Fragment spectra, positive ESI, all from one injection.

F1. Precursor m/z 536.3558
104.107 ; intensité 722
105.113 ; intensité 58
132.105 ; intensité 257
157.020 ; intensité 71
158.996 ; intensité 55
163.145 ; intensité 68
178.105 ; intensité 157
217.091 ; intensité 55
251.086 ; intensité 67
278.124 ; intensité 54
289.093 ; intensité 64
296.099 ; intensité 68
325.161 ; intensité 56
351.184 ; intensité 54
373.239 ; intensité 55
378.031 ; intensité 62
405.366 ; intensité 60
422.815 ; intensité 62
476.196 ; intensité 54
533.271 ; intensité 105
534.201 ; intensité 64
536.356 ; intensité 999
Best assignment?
Likely LDGCC 20:5, CCC=CCC=CCC=CCC=CCC=CCCCC(=O)OCC(O)COC(OCC[N+](C)(C)C)C(=O)[O-] or a close isomer (C30H49NO7, [M+H]+). Retention 5.9 min.
Ranked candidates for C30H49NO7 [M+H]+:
  LDGCC 20:5, CCC=CCC=CCC=CCC=CCC=CCCCC(=O)OCC(O)COC(OCC[N+](C)(C)C)C(=O)[O-]: 0.22
  not listed: 0.78
Annotated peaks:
  m/z 104.107 C5H14NO+
  m/z 251.086 C20H11+
  m/z 278.124 C11H20NO7+
  m/z 325.161 C17H25O6+
  m/z 373.239 C23H33O4+ (loss of C7H17NO3)
  m/z 536.356 C30H50NO7+ (precursor)

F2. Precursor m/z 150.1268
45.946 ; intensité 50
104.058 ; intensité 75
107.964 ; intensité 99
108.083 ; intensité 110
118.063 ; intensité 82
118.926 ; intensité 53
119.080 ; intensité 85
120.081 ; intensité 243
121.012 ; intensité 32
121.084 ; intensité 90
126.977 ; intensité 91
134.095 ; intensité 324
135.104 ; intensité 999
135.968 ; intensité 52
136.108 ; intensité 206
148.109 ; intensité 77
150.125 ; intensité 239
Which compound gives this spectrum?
Ion formula probably C10H16N+. A better scan would help confirm this. Retention 1.1 min.
Annotated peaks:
  m/z 120.081 C8H10N+ (loss of C2H6)
  m/z 134.095 C9H12N+ (loss of CH4)

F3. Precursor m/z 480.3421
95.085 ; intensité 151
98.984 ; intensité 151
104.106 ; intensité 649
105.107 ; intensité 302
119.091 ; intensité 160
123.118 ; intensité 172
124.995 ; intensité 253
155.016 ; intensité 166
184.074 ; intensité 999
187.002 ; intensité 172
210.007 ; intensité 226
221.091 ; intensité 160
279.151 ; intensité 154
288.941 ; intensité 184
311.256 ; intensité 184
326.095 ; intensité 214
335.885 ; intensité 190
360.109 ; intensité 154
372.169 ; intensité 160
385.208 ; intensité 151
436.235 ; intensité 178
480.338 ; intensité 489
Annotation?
Ion formula probably C24H51NO6P+. A better scan would help confirm this. Retention 6.0 min.

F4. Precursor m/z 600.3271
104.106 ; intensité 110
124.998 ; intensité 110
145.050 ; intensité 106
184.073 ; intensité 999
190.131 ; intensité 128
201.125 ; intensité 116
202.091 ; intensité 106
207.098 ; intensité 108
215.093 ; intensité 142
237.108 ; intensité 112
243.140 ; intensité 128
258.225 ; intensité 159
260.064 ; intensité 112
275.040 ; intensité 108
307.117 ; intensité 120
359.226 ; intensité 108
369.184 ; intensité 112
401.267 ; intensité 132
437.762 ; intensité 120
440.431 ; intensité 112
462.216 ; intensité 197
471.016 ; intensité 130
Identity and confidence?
Ion formula probably C30H51NO9P+. A better scan would help confirm this. Retention 5.0 min.
Annotated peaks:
  m/z 104.106 C5H14NO+
  m/z 145.050 C6H9O4+
  m/z 184.073 C5H15NO4P+
  m/z 201.125 C14H17O+
  m/z 215.093 C10H15O5+
  m/z 243.140 C16H19O2+
  m/z 359.226 C22H31O4+
  m/z 369.184 C19H30O5P+

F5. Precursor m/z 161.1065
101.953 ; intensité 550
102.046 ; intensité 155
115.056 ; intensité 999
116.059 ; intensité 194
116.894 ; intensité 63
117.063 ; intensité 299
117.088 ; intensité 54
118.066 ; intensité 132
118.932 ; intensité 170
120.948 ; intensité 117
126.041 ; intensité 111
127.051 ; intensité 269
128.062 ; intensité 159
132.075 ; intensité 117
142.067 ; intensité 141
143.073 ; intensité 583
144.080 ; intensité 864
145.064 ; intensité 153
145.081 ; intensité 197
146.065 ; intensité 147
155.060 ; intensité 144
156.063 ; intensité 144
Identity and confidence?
Ion formula probably C10H13N2+. A better scan would help confirm this. Retention 1.8 min.
Ranked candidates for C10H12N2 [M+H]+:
  Tryptamine, NCCc1c[nH]c2ccccc12: 0.20
  Anatabine, C1=CCC(c2cccnc2)NC1: 0.06
  not listed: 0.74
Annotated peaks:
  m/z 115.056 C9H7+ (loss of CH6N2)
  m/z 144.080 C10H10N+ (loss of NH3)

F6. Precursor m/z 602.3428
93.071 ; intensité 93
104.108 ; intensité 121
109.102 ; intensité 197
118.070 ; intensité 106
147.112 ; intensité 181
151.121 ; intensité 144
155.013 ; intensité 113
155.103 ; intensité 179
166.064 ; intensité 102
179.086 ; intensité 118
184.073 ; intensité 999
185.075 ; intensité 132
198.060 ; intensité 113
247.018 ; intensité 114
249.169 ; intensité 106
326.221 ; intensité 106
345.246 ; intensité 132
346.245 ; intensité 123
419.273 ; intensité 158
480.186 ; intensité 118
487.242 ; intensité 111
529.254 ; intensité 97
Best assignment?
Ion formula probably C30H53NO9P+. A better scan would help confirm this. Retention 5.1 min.
Annotated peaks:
  m/z 93.071 C7H9+
  m/z 104.108 C5H14NO+
  m/z 109.102 C8H13+
  m/z 179.086 C14H11+
  m/z 184.073 C5H15NO4P+
  m/z 249.169 C12H25O5+
  m/z 345.246 C22H33O3+
  m/z 419.273 C25H40O3P+ (loss of C5H13NO6)
  m/z 487.242 C24H40O8P+ (loss of C6H13NO)
  m/z 529.254 C26H42O9P+ (loss of C4H11N)

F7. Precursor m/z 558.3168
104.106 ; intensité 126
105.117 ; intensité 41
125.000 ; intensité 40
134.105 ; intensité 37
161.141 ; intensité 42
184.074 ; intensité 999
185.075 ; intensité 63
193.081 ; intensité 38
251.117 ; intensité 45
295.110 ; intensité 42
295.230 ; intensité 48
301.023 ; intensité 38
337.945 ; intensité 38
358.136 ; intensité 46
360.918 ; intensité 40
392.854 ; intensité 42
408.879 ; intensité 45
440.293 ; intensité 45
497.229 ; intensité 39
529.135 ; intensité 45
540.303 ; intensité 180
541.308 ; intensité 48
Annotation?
Ion formula probably C28H49NO8P+. Retention 5.1 min.
Annotated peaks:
  m/z 104.106 C5H14NO+
  m/z 125.000 C2H6O4P+
  m/z 440.293 C24H43NO4P+ (loss of C4H6O4)
  m/z 540.303 C28H47NO7P+ (loss of H2O)

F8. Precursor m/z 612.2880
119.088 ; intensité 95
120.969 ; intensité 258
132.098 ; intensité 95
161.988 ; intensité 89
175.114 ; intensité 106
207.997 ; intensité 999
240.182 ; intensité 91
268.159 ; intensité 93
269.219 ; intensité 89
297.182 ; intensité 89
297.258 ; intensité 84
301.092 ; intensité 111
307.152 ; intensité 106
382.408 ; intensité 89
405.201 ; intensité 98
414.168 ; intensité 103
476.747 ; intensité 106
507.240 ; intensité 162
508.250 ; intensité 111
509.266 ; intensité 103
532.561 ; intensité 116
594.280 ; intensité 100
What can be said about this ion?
Ion formula probably C28H48NNaO10P+. Another ion of the same compound would help confirm this. Retention 5.6 min.
Annotated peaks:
  m/z 120.969 C2H2O4P+
  m/z 175.114 C12H15O+
  m/z 594.280 C28H46NNaO9P+ (loss of H2O)

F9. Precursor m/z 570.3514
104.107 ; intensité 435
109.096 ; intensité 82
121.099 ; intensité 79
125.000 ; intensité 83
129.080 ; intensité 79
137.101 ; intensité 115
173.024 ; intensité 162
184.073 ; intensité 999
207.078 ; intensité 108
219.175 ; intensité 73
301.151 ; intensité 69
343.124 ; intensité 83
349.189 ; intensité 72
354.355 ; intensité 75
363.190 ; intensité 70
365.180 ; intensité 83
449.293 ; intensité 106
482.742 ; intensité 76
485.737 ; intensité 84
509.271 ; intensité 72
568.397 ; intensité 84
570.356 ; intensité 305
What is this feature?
Probably LPC 22:5, C30H52NO7P, as [M+H]+. Retention 6.2 min.
Annotated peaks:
  m/z 104.107 C5H14NO+
  m/z 121.099 C9H13+
  m/z 125.000 C2H6O4P+
  m/z 184.073 C5H15NO4P+
  m/z 219.175 C15H23O+
  m/z 363.190 C17H32O6P+
  m/z 570.356 C30H53NO7P+ (precursor)

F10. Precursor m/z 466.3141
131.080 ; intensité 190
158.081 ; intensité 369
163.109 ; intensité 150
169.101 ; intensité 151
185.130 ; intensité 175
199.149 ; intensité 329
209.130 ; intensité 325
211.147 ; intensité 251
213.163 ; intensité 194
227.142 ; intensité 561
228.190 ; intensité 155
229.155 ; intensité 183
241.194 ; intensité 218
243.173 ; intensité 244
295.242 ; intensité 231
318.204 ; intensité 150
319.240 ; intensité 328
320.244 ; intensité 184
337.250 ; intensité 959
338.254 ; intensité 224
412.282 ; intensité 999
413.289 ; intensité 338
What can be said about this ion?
Likely glycocholic acid, CC(CCC(=O)NCC(=O)O)C1CCC2C3C(O)CC4CC(O)CCC4(C)C3CC(O)C12C (C26H43NO6, [M+H]+). Retention 4.7 min.
Ranked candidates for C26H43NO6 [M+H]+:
  glycocholic acid, CC(CCC(=O)NCC(=O)O)C1CCC2C3C(O)CC4CC(O)CCC4(C)C3CC(O)C12C: 0.85
  not listed: 0.15
Annotated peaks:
  m/z 158.081 C7H12NO3+ (piece *C(C)CCC(=O)NCC(=O)O)
  m/z 169.101 C13H13+
  m/z 185.130 C14H17+
  m/z 199.149 C15H19+
  m/z 209.130 C16H17+
  m/z 211.147 C16H19+
  m/z 213.163 C16H21+
  m/z 227.142 C16H19O+
  m/z 241.194 C18H25+
  m/z 243.173 C17H23O+
  m/z 318.204 C19H28NO3+ (loss of C7H16O3)
  m/z 319.240 C24H31+ (loss of C2H13NO6)
  m/z 320.244 C16H34NO5+ (loss of C10H10O)
  m/z 337.250 C24H33O+ (loss of C2H11NO5)
  m/z 413.289 C23H41O6+ (loss of C3H3N)

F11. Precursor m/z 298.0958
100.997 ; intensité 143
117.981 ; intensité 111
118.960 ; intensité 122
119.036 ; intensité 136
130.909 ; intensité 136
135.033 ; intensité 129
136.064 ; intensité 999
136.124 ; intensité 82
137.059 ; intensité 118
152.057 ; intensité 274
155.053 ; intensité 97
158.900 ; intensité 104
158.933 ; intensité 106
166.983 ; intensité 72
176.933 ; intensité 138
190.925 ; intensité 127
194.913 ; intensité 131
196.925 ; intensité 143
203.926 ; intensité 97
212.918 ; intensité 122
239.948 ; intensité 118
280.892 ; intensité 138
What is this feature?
Ion formula probably C11H16N5O3S+. A better scan would help confirm this. Retention 2.2 min.
Annotated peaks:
  m/z 100.997 C2HN2O3+ (loss of C9H15N3S)
  m/z 119.036 C5H3N4+ (loss of C6H13NO3S)
  m/z 137.059 C8H9O2+ (loss of C3H7N5OS)
  m/z 152.057 C5H6N5O+ (loss of C6H10O2S)
  m/z 155.053 C8H11OS+ (loss of C3H5N5O2)

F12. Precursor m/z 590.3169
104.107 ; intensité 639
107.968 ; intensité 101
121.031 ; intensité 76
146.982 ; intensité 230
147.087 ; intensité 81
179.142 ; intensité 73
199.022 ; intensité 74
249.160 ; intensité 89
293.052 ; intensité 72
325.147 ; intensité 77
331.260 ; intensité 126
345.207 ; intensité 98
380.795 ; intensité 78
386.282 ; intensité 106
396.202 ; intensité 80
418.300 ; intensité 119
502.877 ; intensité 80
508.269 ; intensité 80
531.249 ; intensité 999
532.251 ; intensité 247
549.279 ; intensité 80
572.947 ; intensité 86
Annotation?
A weak lead: LPC 22:6, C30H50NO7P, [M+Na]+. Retention 6.1 min.
Annotated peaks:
  m/z 104.107 C5H14NO+
  m/z 146.982 C2H5NaO4P+
  m/z 531.249 C27H41NaO7P+ (loss of C3H9N)

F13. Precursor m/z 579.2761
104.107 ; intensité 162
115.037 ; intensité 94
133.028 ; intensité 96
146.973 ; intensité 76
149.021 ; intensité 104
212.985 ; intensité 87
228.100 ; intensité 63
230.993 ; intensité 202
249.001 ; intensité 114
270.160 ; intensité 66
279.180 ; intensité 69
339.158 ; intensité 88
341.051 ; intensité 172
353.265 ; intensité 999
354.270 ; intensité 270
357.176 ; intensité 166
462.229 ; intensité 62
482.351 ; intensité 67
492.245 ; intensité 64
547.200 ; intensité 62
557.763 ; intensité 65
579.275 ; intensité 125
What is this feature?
Ion formula probably C28H45NaO9P+. Another ion of the same compound would help confirm this. Retention 6.3 min.
Annotated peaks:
  m/z 133.028 C8H5O2+
  m/z 149.021 C6H6NaO3+
  m/z 279.180 C13H27O6+
  m/z 357.176 C16H31NaO5P+
  m/z 579.275 C28H45NaO9P+ (precursor)

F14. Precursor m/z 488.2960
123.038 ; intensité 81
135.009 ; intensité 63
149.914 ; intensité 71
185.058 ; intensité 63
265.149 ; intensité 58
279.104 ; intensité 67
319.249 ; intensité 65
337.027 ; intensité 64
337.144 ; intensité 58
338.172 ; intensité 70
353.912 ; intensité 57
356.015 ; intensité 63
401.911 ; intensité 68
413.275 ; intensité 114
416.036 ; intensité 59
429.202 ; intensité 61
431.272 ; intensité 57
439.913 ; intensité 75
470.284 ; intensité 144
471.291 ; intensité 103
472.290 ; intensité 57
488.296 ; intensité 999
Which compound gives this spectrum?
Ion formula probably C26H43NNaO6+. A better scan would help confirm this. Retention 4.7 min.

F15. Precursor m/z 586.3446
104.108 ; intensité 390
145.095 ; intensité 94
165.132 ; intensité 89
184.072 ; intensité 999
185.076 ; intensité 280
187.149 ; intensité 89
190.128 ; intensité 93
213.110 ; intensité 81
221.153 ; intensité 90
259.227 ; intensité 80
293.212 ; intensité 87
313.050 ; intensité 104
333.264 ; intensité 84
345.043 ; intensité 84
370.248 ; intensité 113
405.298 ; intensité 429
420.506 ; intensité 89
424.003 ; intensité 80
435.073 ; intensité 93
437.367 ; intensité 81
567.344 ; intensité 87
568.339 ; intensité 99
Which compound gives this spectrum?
A weak lead: PC 22:4, C30H52NO8P, [M+H]+. Retention 5.5 min.
Annotated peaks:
  m/z 104.108 C5H14NO+
  m/z 184.072 C5H15NO4P+
  m/z 187.149 C14H19+
  m/z 213.110 C11H17O4+
  m/z 221.153 C14H21O2+
  m/z 259.227 C15H31O3+
  m/z 293.212 C18H29O3+
  m/z 333.264 C18H37O5+
  m/z 405.298 C25H41O4+ (loss of C5H12NO4P)
  m/z 437.367 C27H49O4+ (loss of C3H4NO4P)
  m/z 568.339 C30H51NO7P+ (loss of H2O)

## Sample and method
Source: Acropora yongei
Instrument: maXis
Sample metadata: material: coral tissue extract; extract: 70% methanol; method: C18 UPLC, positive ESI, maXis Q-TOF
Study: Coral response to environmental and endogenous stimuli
Tags: coral, bleaching, growth, ontogeny
Accession: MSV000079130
